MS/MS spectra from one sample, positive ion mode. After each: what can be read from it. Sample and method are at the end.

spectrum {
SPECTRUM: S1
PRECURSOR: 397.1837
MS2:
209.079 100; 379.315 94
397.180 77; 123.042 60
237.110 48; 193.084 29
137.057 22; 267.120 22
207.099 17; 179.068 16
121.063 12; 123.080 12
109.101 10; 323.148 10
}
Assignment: Low-mass fragments fit 109.101 C8H13+. Retention time: 10.2 min.

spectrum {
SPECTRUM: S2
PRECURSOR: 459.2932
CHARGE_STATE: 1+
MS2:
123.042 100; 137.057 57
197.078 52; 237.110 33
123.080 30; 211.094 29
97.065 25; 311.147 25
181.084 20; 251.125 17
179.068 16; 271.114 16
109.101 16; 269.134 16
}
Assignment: Low-mass fragments fit 109.101 C8H13+, 97.065 C6H9O+. Candidate ion formulas, none certain: C22H44NaO8+ (79% of fragment height). Retention time: 10.1 min.

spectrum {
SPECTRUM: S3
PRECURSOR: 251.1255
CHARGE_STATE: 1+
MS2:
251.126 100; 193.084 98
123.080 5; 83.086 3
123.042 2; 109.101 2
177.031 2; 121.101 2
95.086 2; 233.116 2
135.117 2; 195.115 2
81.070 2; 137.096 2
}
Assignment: Likely formula C12H20O4 ([M+Na]+, ion C12H20NaO4+). Retention time: 10.2 min.
Peak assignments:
m/z 251.126 C12H20NaO4+ precursor
m/z 193.084 C9H14NaO3+ (loss of C3H6O)

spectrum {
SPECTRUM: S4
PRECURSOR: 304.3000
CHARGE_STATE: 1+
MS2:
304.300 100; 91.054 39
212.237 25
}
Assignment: [M]+ of C21H38N: Benzododecinium, CCCCCCCCCCCC[N+](C)(C)Cc1ccccc1, or an isomer much like it. Retention time: 10.2 min.
Peak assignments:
m/z 304.300 C21H38N+ precursor
m/z 212.237 C14H30N+ (loss of C7H8)
m/z 91.054 C7H7+
Chance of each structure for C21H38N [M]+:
97% Benzododecinium, CCCCCCCCCCCC[N+](C)(C)Cc1ccccc1
3% not listed

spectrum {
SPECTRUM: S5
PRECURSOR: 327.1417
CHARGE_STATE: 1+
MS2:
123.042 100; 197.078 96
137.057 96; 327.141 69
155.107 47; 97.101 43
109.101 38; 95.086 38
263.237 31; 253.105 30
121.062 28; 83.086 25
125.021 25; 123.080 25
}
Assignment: Likely formula C14H24O7 ([M+Na]+, ion C14H24NaO7+). Retention time: 10.2 min.
Peak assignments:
m/z 327.141 C14H24NaO7+ precursor
m/z 253.105 C11H18NaO5+ (loss of C3H6O2)
m/z 197.078 C8H14NaO4+
m/z 155.107 C9H15O2+
m/z 137.057 C6H10NaO2+
m/z 125.021 C4H6NaO3+
m/z 123.042 C5H8NaO2+
m/z 121.062 C6H10NaO+
m/z 109.101 C8H13+
m/z 97.101 C7H13+
m/z 95.086 C7H11+
m/z 83.086 C6H11+

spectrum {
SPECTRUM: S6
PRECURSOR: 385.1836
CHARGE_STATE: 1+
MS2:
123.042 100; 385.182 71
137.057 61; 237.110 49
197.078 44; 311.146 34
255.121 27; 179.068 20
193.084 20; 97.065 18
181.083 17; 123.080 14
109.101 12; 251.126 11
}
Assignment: Tentative composition C17H30NaO8+. Retention time: 10.3 min.
Peak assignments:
m/z 385.182 C17H30NaO8+ precursor
m/z 311.146 C14H24NaO6+ (loss of C3H6O2)
m/z 255.121 C11H20NaO5+
m/z 251.126 C12H20NaO4+
m/z 237.110 C11H18NaO4+
m/z 197.078 C8H14NaO4+
m/z 193.084 C9H14NaO3+
m/z 181.083 C8H14NaO3+
m/z 179.068 C8H12NaO3+
m/z 137.057 C6H10NaO2+
m/z 123.042 C5H8NaO2+
m/z 109.101 C8H13+
m/z 97.065 C6H9O+

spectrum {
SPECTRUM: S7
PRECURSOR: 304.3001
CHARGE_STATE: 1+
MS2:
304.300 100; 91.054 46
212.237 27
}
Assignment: [M]+ of C21H38N: Benzododecinium, CCCCCCCCCCCC[N+](C)(C)Cc1ccccc1, or an isomer much like it. Retention time: 10.1 min.
Peak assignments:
m/z 304.300 C21H38N+ precursor
m/z 212.237 C14H30N+ (loss of C7H8)
m/z 91.054 C7H7+
Chance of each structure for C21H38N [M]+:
97% Benzododecinium, CCCCCCCCCCCC[N+](C)(C)Cc1ccccc1
3% not listed

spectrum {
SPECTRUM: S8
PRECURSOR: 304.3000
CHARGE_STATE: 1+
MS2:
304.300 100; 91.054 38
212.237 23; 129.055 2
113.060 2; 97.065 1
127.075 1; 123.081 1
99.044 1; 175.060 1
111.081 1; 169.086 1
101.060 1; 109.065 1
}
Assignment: The ion is C21H38N+. A better scan would help confirm this. Retention time: 10.3 min.
Peak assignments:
m/z 304.300 C21H38N+ precursor
m/z 212.237 C14H30N+ (loss of C7H8)
m/z 91.054 C7H7+

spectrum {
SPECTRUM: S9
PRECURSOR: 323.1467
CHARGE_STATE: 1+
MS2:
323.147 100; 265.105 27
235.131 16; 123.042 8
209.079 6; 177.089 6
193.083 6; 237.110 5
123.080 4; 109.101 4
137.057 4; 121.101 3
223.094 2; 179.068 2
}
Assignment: Likely formula C15H24O6 ([M+Na]+, ion C15H24NaO6+). Retention time: 10.3 min.
Peak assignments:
m/z 323.147 C15H24NaO6+ precursor
m/z 265.105 C12H18NaO5+ (loss of C3H6O)
m/z 237.110 C11H18NaO4+ (loss of C4H6O2)
m/z 235.131 C12H20NaO3+ (loss of C3H4O3)
m/z 223.094 C10H16NaO4+
m/z 209.079 C9H14NaO4+
m/z 193.083 C9H14NaO3+
m/z 179.068 C8H12NaO3+
m/z 177.089 C9H14NaO2+
m/z 137.057 C6H10NaO2+
m/z 123.042 C5H8NaO2+
m/z 121.101 C9H13+
m/z 109.101 C8H13+

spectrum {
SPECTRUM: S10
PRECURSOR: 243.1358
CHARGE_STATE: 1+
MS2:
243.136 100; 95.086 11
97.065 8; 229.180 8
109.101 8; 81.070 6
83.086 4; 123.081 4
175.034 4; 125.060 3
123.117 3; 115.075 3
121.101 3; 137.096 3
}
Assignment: Tentative composition C14H20NaO2+. Retention time: 10.2 min.
Peak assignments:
m/z 243.136 C14H20NaO2+ precursor
m/z 137.096 C9H13O+
m/z 125.060 C7H9O2+
m/z 123.117 C9H15+
m/z 121.101 C9H13+
m/z 115.075 C6H11O2+
m/z 109.101 C8H13+
m/z 97.065 C6H9O+
m/z 95.086 C7H11+
m/z 83.086 C6H11+
m/z 81.070 C6H9+
Chance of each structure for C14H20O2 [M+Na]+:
6% butibufen, CCC(C(=O)O)c1ccc(CC(C)C)cc1
3% 4-heptylbenzoic acid, CCCCCCCc1ccc(C(=O)O)cc1
3% Hexyl phenylacetate, CCCCCCOC(=O)Cc1ccccc1
88% not listed

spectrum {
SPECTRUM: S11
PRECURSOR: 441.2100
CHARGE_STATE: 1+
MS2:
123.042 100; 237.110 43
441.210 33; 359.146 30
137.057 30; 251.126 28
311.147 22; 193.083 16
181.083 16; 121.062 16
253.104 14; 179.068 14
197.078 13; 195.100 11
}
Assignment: Likely formula C20H34O9 ([M+Na]+, ion C20H34NaO9+). Retention time: 10.3 min.
Peak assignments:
m/z 441.210 C20H34NaO9+ precursor
m/z 311.147 C14H24NaO6+
m/z 253.104 C11H18NaO5+
m/z 251.126 C12H20NaO4+
m/z 237.110 C11H18NaO4+
m/z 197.078 C8H14NaO4+
m/z 195.100 C9H16NaO3+
m/z 193.083 C9H14NaO3+
m/z 181.083 C8H14NaO3+
m/z 179.068 C8H12NaO3+
m/z 137.057 C6H10NaO2+
m/z 123.042 C5H8NaO2+
m/z 121.062 C6H10NaO+

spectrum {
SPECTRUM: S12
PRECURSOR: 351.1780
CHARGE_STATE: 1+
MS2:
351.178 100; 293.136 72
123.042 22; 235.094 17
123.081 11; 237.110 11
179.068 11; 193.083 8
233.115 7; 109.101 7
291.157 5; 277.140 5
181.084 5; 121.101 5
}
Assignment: Likely formula C17H28O6 ([M+Na]+, ion C17H28NaO6+). Retention time: 10.2 min.
Peak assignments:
m/z 351.178 C17H28NaO6+ precursor
m/z 293.136 C14H22NaO5+ (loss of C3H6O)
m/z 291.157 C15H24NaO4+ (loss of C2H4O2)
m/z 277.140 C14H22NaO4+ (loss of C3H6O2)
m/z 237.110 C11H18NaO4+
m/z 235.094 C11H16NaO4+
m/z 233.115 C12H18NaO3+
m/z 193.083 C9H14NaO3+
m/z 181.084 C8H14NaO3+
m/z 179.068 C8H12NaO3+
m/z 123.042 C5H8NaO2+
m/z 121.101 C9H13+
m/z 109.101 C8H13+

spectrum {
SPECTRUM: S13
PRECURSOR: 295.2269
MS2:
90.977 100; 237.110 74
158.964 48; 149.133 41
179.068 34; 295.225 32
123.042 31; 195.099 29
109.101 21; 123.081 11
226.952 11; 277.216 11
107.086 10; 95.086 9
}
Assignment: Tentative composition C18H31O3+. Some main peaks are unassigned, so the spectrum may be mixed. Retention time: 10.1 min.

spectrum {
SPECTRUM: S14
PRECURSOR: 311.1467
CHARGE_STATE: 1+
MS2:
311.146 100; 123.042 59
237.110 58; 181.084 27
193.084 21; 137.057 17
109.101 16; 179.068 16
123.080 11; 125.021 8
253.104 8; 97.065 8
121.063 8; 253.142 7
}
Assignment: Likely formula C14H24O6 ([M+Na]+, ion C14H24NaO6+). Retention time: 10.3 min.
Peak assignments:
m/z 311.146 C14H24NaO6+ precursor
m/z 253.142 C12H22NaO4+ (loss of C2H2O2)
m/z 253.104 C11H18NaO5+ (loss of C3H6O)
m/z 237.110 C11H18NaO4+ (loss of C3H6O2)
m/z 193.084 C9H14NaO3+
m/z 181.084 C8H14NaO3+
m/z 179.068 C8H12NaO3+
m/z 137.057 C6H10NaO2+
m/z 125.021 C4H6NaO3+
m/z 123.042 C5H8NaO2+
m/z 121.063 C6H10NaO+
m/z 109.101 C8H13+
m/z 97.065 C6H9O+

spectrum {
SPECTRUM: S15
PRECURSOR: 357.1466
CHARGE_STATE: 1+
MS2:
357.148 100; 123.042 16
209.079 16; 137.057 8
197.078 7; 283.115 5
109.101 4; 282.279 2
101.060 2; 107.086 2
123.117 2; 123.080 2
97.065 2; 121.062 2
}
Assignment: Low-mass fragments fit 123.117 C9H15+, 109.101 C8H13+, 101.060 C5H9O2+, 97.065 C6H9O+. Retention time: 10.1 min.

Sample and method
Mass spectrometer: Q Exactive
Sample: run type: blank
Study: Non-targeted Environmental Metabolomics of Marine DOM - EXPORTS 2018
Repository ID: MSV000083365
